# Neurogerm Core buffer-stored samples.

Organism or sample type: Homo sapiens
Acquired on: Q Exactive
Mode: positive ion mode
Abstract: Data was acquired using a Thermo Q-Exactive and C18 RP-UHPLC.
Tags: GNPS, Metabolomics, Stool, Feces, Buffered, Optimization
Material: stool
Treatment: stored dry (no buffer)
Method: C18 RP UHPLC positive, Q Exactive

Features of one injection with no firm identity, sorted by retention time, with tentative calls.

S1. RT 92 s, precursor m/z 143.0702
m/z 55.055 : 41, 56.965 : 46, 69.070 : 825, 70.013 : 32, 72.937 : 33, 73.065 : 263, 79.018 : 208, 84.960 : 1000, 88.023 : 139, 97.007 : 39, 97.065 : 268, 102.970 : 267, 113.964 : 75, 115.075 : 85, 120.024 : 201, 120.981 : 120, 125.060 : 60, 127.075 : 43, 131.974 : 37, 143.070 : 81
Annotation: Ion formula C7H11O3+; adduct and structure open. Much of the strong signal is not assigned to this ion.

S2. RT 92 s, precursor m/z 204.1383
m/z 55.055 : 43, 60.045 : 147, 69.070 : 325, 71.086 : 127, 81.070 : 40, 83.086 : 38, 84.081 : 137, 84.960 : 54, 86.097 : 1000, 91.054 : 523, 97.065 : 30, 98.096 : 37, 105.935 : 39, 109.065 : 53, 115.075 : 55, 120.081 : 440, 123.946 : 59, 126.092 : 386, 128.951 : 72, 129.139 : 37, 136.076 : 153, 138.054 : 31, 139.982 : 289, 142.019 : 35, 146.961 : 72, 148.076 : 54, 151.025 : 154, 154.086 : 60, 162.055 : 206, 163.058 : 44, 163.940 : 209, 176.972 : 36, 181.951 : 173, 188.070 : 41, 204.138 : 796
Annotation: Likely formula C13H17NO ([M+H]+, ion C13H18NO+). Likely class: Benzene and substituted derivatives.
Annotated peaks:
204.138 precursor
148.076 C9H10NO+
136.076 C8H10NO+
126.092 C7H12NO+
120.081 C8H10N+
109.065 C7H9O+
91.054 C7H7+
86.097 C5H12N+
84.081 C5H10N+
71.086 C5H11+
69.070 C5H9+
60.045 C2H6NO+
55.055 C4H7+
Ranked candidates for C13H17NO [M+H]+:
0.14 2-phenyl-1-piperidin-1-ylethanone, O=C(Cc1ccccc1)N1CCCCC1
0.04 N-(2-cyclopropylethyl)-2-phenylacetamide, O=C(Cc1ccccc1)NCCC1CC1
0.82 none of these

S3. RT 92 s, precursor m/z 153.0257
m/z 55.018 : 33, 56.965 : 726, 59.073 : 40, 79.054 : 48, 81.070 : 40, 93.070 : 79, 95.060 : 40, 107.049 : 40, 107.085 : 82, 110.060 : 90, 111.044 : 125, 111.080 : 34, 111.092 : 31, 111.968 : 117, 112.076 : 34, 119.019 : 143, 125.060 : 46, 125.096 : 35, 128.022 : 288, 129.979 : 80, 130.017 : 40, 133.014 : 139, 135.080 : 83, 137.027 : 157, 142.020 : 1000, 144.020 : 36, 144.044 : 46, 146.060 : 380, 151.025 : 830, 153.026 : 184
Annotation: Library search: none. Formula: undetermined.

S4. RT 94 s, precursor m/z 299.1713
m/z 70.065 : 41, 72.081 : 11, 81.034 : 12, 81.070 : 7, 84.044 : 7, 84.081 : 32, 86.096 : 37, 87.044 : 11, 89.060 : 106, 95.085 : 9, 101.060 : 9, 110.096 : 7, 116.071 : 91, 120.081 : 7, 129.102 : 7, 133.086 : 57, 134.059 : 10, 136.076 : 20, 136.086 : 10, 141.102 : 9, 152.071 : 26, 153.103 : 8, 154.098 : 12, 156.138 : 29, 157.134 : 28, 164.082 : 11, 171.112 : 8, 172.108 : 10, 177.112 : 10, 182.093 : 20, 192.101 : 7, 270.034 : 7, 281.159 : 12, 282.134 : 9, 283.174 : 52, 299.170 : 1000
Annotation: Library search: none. Ranked ion formulas (unconfirmed): C13H23N4O4+, score 0.80. If right, neutral C13H22N4O4, [M+H]+. Under C13H23N4O4+: fragment formulas: 192.101 C11H14NO2+, 182.093 C8H12N3O2+, 177.112 C8H17O4+, 172.108 C7H14N3O2+, 171.112 C8H15N2O2+, 164.082 C8H10N3O+, 157.134 C8H17N2O+, 156.138 C9H18NO+, 154.098 C7H12N3O+, 153.103 C8H13N2O+, 152.071 C8H10NO2+, 141.102 C7H13N2O+, 136.086 C7H10N3+, 136.076 C8H10NO+, 134.059 C8H8NO+, 133.086 C6H13O3+, 129.102 C6H13N2O+, 120.081 C8H10N+, 116.071 C5H10NO2+, 110.096 C7H12N+, 101.060 C5H9O2+, 95.085 C7H11+, 89.060 C4H9O2+, 87.044 C4H7O2+, 86.096 C5H12N+, 84.081 C5H10N+, 84.044 C4H6NO+, 81.070 C6H9+, 81.034 C5H5O+, 72.081 C4H10N+, 70.065 C4H8N+.

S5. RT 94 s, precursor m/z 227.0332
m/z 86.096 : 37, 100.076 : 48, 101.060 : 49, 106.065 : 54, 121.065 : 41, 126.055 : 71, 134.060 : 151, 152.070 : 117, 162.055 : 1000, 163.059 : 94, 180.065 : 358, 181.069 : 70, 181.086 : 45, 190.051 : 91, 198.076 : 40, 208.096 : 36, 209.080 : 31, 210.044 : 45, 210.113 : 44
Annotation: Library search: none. Formula: undetermined.

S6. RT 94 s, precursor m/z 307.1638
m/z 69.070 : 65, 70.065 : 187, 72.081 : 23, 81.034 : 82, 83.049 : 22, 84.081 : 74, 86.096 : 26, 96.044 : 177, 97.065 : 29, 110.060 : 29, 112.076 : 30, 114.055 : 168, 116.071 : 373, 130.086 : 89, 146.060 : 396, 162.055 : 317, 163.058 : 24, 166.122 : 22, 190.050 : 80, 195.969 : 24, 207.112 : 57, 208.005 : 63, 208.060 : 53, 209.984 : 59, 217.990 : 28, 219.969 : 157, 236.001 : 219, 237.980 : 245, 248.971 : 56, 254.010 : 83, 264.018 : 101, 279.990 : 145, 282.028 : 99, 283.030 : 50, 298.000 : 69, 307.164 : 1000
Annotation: Tentative composition C16H23N2O4+. A better scan would help confirm this.
Annotated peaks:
307.164 precursor
208.060 C10H10NO4+
207.112 C11H15N2O2+
190.050 C10H8NO3+
166.122 C10H16NO+
162.055 C9H8NO2+
146.060 C9H8NO+
130.086 C6H12NO2+
116.071 C5H10NO2+
114.055 C5H8NO2+
112.076 C6H10NO+
110.060 C6H8NO+
97.065 C6H9O+
96.044 C5H6NO+
86.096 C5H12N+
84.081 C5H10N+
83.049 C5H7O+
81.034 C5H5O+
72.081 C4H10N+
70.065 C4H8N+
69.070 C5H9+

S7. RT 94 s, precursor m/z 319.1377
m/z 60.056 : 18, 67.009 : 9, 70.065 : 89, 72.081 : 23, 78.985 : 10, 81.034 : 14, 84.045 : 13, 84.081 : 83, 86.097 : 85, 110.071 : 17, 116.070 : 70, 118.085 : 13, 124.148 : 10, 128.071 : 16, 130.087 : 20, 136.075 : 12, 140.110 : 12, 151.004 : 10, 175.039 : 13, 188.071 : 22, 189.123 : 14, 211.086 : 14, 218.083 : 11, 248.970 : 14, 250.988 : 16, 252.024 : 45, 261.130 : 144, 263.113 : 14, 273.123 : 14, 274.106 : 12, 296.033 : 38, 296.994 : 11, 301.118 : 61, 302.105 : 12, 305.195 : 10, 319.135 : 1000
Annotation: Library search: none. Formula: undetermined. By mass alone: 130.087 C6H12NO2+, 116.070 C5H10NO2+, 110.071 C5H8N3+, 86.097 C5H12N+, 84.081 C5H10N+, 84.045 C4H6NO+, 72.081 C4H10N+, 70.065 C4H8N+. Commonly read as 86.097 (leucine or isoleucine immonium), 84.081 (lysine or pipecolate immonium), 70.065 (proline immonium), though other structures fit.

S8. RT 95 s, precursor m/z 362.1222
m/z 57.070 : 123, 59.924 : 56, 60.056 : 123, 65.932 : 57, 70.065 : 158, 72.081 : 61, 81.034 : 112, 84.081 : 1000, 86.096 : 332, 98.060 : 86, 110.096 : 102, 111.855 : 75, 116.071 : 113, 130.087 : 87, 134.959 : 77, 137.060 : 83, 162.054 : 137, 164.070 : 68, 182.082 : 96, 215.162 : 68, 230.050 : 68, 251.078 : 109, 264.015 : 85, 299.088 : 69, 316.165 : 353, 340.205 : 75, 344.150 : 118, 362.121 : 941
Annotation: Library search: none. Formula: undetermined. By mass alone: 130.087 C6H12NO2+, 116.071 C5H10NO2+, 110.096 C7H12N+, 86.096 C5H12N+, 84.081 C5H10N+, 72.081 C4H10N+, 70.065 C4H8N+, 57.070 C4H9+. Commonly read as 86.096 (leucine or isoleucine immonium), 84.081 (lysine or pipecolate immonium), 70.065 (proline immonium), though other structures fit.

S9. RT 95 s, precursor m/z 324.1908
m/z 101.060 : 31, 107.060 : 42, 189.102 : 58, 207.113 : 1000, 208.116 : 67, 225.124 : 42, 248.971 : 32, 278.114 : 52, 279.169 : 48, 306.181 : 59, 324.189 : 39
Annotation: Tentative composition C16H26N3O4+.
Annotated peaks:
324.189 precursor
306.181 C16H24N3O3+
279.169 C15H23N2O3+
225.124 C11H17N2O3+
207.113 C11H15N2O2+
189.102 C11H13N2O+
107.060 C6H7N2+

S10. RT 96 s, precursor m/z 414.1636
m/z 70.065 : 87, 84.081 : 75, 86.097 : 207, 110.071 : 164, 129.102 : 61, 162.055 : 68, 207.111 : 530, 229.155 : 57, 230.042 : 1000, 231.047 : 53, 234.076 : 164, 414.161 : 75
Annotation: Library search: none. Formula: undetermined. By mass alone: 129.102 C6H13N2O+, 86.097 C5H12N+, 84.081 C5H10N+, 70.065 C4H8N+. Commonly read as 86.097 (leucine or isoleucine immonium), though other structures fit.

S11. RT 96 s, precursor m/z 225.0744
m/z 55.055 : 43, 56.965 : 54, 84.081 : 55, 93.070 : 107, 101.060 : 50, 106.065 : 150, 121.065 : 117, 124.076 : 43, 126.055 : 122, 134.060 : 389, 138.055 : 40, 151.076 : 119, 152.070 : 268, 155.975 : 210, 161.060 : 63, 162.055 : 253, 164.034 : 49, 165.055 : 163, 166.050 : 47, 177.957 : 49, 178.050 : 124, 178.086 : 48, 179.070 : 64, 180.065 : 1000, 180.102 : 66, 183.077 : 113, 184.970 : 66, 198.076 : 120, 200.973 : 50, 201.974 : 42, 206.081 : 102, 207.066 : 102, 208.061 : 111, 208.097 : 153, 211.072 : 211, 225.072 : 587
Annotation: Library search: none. Formula: undetermined. By mass alone: 121.065 C8H9O+, 106.065 C7H8N+, 93.070 C7H9+.

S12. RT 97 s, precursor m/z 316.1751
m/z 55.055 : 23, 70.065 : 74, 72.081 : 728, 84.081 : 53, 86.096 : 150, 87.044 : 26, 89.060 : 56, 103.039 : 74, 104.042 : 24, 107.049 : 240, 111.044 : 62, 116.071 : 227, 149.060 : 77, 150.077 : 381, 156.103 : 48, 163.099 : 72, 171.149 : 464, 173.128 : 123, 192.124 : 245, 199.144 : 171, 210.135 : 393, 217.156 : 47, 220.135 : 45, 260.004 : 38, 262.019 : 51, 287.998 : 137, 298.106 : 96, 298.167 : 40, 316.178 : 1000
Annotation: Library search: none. Formula: undetermined. By mass alone: 156.103 C8H14NO2+, 116.071 C5H10NO2+, 111.044 C6H7O2+, 103.039 C4H7O3+, 89.060 C4H9O2+, 86.096 C5H12N+, 84.081 C5H10N+, 72.081 C4H10N+, 70.065 C4H8N+. Commonly read as 86.096 (leucine or isoleucine immonium), though other structures fit.

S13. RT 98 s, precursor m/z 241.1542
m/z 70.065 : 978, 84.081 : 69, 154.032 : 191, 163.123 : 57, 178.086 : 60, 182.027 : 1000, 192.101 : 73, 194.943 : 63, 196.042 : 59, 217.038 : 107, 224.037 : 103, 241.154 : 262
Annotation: Ion formula C12H21N2O3+; adduct and structure open. A better scan would help confirm this. Much of the strong signal is not assigned to this ion.

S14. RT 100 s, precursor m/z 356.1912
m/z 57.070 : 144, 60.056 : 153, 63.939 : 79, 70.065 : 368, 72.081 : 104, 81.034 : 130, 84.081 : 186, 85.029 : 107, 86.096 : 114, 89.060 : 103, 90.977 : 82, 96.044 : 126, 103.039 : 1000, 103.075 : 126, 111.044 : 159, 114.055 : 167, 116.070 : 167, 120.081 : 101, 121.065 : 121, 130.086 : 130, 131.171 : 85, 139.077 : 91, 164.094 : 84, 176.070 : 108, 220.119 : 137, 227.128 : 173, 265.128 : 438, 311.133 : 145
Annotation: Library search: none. Ranked ion formulas (unconfirmed): C14H30NO9+, score 0.63. Under C14H30NO9+: assigned ions: 311.133 C12H23O9+, 265.128 C11H21O7+, 227.128 C12H19O4+, 176.070 C10H10NO2+, 121.065 C8H9O+, 111.044 C6H7O2+, 103.075 C5H11O2+, 103.039 C4H7O3+, 89.060 C4H9O2+, 85.029 C4H5O2+, 81.034 C5H5O+, 57.070 C4H9+. Precursor loses C2H7N to 311.133, C3H9NO2 to 265.128.

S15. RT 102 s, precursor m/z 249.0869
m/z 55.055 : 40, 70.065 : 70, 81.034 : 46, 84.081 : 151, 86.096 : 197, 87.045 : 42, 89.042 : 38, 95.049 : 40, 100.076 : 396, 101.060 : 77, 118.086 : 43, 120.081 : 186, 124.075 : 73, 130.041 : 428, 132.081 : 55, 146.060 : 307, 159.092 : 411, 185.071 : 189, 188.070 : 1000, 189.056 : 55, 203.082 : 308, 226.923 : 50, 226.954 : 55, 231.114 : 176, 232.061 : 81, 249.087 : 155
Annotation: Tentatively 2-(carboxyamino)-3-(1H-indol-3-yl)propanoic acid, O=C(O)NC(Cc1c[nH]c2ccccc12)C(=O)O (C12H12N2O4, [M+H]+).
Annotated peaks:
249.087 precursor
232.061 C12H10NO4+
203.082 C11H11N2O2+
188.070 C11H10NO2+
185.071 C11H9N2O+
159.092 C10H11N2+
146.060 C9H8NO+
132.081 C9H10N+
130.041 C9H6O+•
124.075 C7H10NO+
120.081 C8H10N+
101.060 C5H9O2+
95.049 C6H7O+
87.045 C4H7O2+
81.034 C5H5O+
70.065 C4H8N+
Ranked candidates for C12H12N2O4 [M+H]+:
0.61 2-(carboxyamino)-3-(1H-indol-3-yl)propanoic acid, O=C(O)NC(Cc1c[nH]c2ccccc12)C(=O)O
0.39 none of these

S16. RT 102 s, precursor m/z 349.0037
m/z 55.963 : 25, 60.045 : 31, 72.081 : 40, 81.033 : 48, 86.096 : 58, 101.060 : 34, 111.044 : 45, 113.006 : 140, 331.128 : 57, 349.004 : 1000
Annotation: Tentatively Hirudonucleodisulfide b, CSc1c(C(O)CO)sc2nc3[nH]c(=O)[nH]c(=O)c3nc12 (C11H10N4O4S2, [M+Na]+). This ion alone may not settle the call.
Annotated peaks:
349.004 precursor
113.006 C5H5OS+
111.044 C6H7O2+
81.033 C5H5O+
60.045 C2H6NO+
